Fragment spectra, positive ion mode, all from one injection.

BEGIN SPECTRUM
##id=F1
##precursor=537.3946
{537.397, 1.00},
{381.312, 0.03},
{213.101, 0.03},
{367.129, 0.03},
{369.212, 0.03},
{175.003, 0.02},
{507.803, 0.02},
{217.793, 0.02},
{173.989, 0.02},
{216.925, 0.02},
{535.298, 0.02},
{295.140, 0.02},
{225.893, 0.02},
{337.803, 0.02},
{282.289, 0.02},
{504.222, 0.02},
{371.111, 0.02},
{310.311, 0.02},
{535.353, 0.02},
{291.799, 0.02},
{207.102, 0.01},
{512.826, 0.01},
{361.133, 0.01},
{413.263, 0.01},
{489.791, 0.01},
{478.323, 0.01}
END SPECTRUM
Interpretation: Peaks explained: 381.312 C27H41O+, 207.102 C12H15O3+. Ion formula probably C35H53O4+. Observed at 9.7 min.

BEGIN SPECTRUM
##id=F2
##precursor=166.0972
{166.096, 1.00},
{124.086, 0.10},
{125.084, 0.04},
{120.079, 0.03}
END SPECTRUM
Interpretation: Likely formula C8H11N3O ([M+H]+, ion C8H12N3O+). Observed at 9.7 min.
Ranked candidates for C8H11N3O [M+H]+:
- CC(=O)Nc1ccc(C)c(N)n1 (in silico) 0.07
- CC(=O)Nc1cc(C)cc(N)n1 (in silico) 0.03
- CC(=O)Nc1nc(N)ccc1C (in silico) 0.03
- other 0.87

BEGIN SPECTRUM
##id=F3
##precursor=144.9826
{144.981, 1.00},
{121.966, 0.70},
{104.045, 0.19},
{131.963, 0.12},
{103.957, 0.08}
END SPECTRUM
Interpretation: Likely inorganic or metal-containing ion. Observed at 9.8 min.

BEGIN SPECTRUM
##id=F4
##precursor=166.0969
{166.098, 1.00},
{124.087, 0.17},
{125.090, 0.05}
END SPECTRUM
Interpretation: Likely formula C8H11N3O ([M+H]+, ion C8H12N3O+). This scan alone may not settle the call. Observed at 9.8 min.

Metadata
Sample origin: Homo sapiens
Acquired on: maXis
Preparation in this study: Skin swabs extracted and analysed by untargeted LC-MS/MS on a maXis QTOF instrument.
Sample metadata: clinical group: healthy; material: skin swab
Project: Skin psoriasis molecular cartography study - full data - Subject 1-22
Tags: Skin, Psoriasis
